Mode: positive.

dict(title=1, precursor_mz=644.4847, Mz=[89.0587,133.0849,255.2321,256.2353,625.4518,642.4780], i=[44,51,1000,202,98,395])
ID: Ion formula probably C34H71KNO7+. Another ion of the same compound would help confirm this. Retention time: 7.0 min.
Annotated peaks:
255.2321: C16H31O2+

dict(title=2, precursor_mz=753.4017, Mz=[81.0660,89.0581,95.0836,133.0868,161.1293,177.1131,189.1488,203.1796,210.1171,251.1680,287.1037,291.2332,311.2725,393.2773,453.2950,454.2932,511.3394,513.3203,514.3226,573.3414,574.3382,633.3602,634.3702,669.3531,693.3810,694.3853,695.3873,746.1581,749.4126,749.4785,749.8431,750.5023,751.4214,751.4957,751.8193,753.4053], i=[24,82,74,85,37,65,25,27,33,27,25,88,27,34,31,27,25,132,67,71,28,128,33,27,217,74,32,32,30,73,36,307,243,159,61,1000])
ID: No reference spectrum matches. No formula scored well. Neutral losses: C2H4O2 to 693.3810. Retention time: 6.8 min.

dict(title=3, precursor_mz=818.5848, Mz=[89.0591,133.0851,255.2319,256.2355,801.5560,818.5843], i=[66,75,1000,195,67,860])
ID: [M+NH4]+ of C40H80O15; probably CCCCCCCCCCCCCC(=O)OCCOCCOCCOCCOCCOCCOCCOCCOCCOCCOCCOCCOCCO or a near isomer. Class: Fatty Acyls. Retention time: 6.9 min.
Chance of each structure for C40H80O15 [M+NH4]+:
0.78 CCCCCCCCCCCCCC(=O)OCCOCCOCCOCCOCCOCCOCCOCCOCCOCCOCCOCCOCCO
0.22 other
Annotated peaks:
818.5843: C40H84NO15+ precursor
801.5560: C40H81O15+ loss of NH3
255.2319: C16H31O2+
133.0851: C6H13O3+
89.0591: C4H9O2+

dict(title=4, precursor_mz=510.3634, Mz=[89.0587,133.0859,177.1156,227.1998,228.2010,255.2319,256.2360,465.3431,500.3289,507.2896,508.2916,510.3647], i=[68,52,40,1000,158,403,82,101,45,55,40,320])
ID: Ion formula probably C25H52NO9+. Retention time: 6.8 min.
Chance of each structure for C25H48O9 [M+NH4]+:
0.42 CCCCCCCCCCCC(=O)OCCOCCOCCOCCOCCOCC(=O)OC
0.12 CCCCCCCCCCCC(=O)OCCOCCOCCOCCOCCOCCC(=O)O
0.46 other
Annotated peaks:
510.3647: C25H52NO9+ precursor
465.3431: C24H49O8+ loss of CH3NO
255.2319: C16H31O2+
227.1998: C14H27O2+
133.0859: C6H13O3+
89.0587: C4H9O2+

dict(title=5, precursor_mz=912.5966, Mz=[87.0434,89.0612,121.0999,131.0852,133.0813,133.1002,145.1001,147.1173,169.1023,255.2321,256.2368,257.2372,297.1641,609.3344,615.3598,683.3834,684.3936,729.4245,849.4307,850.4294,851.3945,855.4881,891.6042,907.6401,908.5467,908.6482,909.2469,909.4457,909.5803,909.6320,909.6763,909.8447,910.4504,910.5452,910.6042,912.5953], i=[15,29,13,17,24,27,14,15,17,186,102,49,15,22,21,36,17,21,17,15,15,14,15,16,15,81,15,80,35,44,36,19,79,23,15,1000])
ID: Ion formula probably C49H87NO12P+. A better scan would help confirm this. Retention time: 6.9 min.

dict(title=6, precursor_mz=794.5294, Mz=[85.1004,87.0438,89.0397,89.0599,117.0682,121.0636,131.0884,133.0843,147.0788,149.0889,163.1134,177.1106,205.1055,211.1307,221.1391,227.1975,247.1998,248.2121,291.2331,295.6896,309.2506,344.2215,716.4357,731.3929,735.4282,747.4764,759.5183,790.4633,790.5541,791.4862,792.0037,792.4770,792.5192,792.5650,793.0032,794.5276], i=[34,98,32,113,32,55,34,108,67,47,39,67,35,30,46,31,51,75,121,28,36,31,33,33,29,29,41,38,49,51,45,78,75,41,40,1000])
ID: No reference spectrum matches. No formula scored well. Fragments with one fitting formula: 89.0599 C4H9O2+, 87.0438 C4H7O2+, 85.1004 C6H13+. Retention time: 6.8 min.

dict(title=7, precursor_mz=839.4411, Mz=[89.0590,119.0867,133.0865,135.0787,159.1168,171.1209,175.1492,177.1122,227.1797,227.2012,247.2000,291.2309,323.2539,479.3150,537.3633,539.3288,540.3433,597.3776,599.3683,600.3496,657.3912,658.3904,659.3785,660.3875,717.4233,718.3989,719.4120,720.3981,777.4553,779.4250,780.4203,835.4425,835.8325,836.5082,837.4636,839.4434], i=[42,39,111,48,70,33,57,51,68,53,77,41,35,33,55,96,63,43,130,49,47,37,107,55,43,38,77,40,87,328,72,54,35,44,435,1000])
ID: Ion formula probably C41H68NaO16+. A better scan would help confirm this. Retention time: 6.9 min.

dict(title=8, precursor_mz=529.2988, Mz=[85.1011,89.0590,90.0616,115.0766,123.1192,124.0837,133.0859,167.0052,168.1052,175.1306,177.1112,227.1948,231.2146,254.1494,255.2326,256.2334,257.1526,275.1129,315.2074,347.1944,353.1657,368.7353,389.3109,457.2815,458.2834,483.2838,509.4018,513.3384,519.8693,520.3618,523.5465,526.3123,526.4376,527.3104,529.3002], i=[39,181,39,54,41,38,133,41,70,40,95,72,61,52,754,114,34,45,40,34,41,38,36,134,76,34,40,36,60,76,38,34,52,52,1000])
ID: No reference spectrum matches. No formula scored well. Fragments with one fitting formula: 133.0859 C6H13O3+, 89.0590 C4H9O2+, 85.1011 C6H13+. Retention time: 6.8 min.

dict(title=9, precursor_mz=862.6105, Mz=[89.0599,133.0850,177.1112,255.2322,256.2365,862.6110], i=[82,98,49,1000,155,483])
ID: [M+NH4]+ of C42H84O16; probably CCCCCCCCCCCCCC(=O)OCCOCCOCCOCCOCCOCCOCCOCCOCCOCCOCCOCCOCCOCCO or a near isomer. Class: Fatty Acyls. Retention time: 6.9 min.
Chance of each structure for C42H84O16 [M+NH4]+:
0.78 CCCCCCCCCCCCCC(=O)OCCOCCOCCOCCOCCOCCOCCOCCOCCOCCOCCOCCOCCOCCO
0.22 other
Annotated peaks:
862.6110: C42H88NO16+ precursor
255.2322: C16H31O2+
133.0850: C6H13O3+
89.0599: C4H9O2+

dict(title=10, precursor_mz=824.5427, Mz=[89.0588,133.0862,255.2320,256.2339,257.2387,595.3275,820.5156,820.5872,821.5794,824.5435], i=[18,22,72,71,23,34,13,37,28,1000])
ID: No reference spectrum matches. No formula scored well. Fragments with one fitting formula: 133.0862 C6H13O3+, 89.0588 C4H9O2+. Retention time: 6.9 min.

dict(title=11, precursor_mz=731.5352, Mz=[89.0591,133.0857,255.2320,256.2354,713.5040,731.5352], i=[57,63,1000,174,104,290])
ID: Ion formula probably C37H77O13+. What was isolated is the M+2 isotope of that ion. Retention time: 6.9 min.

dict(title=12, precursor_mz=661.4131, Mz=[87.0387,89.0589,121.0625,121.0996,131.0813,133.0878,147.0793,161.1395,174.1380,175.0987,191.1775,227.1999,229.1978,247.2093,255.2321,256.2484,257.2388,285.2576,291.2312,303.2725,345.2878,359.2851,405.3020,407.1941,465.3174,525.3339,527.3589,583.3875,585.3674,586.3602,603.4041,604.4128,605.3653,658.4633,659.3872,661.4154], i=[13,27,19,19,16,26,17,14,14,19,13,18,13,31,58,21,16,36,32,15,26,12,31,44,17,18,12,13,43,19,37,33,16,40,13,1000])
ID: Ion formula probably C32H62NaO12+. A better scan would help confirm this. Retention time: 7.0 min.

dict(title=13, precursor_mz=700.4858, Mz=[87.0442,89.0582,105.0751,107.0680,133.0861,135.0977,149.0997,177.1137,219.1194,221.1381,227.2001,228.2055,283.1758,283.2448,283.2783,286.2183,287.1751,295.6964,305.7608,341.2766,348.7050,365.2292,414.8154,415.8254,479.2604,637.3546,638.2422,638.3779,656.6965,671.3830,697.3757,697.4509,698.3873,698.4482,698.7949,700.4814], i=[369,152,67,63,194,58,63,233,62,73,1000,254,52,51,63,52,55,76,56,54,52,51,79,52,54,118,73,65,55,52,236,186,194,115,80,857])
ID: The ion is C34H70NO13+. A better scan would help confirm this. Retention time: 6.8 min.
Annotated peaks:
700.4814: C34H70NO13+ precursor
365.2292: C21H33O5+
283.1758: C12H27O7+
227.2001: C14H27O2+
221.1381: C10H21O5+
133.0861: C6H13O3+
87.0442: C4H7O2+

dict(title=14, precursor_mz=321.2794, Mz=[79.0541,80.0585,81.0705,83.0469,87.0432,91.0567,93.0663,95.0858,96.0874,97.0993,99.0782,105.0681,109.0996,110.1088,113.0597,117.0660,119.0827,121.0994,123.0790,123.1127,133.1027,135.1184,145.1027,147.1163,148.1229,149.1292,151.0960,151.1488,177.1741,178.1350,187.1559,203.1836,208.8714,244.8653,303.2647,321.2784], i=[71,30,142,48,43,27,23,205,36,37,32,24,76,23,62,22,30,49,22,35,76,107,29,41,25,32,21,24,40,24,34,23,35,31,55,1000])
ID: The ion is C21H37O2+. Retention time: 6.9 min.

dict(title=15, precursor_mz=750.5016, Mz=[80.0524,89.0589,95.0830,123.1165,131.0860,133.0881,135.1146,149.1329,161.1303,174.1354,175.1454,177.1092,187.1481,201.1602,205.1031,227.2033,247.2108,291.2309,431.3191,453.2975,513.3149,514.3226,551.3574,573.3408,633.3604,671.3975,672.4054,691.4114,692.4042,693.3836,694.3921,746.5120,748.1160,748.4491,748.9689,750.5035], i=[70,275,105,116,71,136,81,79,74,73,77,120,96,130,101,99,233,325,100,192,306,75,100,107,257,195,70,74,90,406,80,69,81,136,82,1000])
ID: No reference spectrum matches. No formula scored well. Fragments with one fitting formula: 149.1329 C11H17+, 131.0860 C10H11+, 123.1165 C9H15+, 89.0589 C4H9O2+. Retention time: 6.8 min.

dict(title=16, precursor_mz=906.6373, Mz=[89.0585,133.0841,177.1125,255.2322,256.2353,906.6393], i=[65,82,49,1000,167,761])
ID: [M+NH4]+ of C44H88O17; probably CCCCCCCCCCCCCC(=O)OCCOCCOCCOCCOCCOCCOCCOCCOCCOCCOCCOCCOCCOCCOCCO or a near isomer. Class: Fatty Acyls. Retention time: 6.9 min.
Chance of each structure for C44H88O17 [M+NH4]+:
0.78 CCCCCCCCCCCCCC(=O)OCCOCCOCCOCCOCCOCCOCCOCCOCCOCCOCCOCCOCCOCCOCCO
0.22 other
Annotated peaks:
906.6393: C44H92NO17+ precursor
255.2322: C16H31O2+
89.0585: C4H9O2+

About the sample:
Organism: Homo sapiens
MS platform: maXis
Study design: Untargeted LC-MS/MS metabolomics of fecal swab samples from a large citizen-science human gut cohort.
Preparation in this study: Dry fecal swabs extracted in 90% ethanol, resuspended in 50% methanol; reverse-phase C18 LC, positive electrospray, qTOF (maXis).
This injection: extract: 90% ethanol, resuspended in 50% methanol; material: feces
Title: AmericanGut3K dataset
Keywords: Fecal
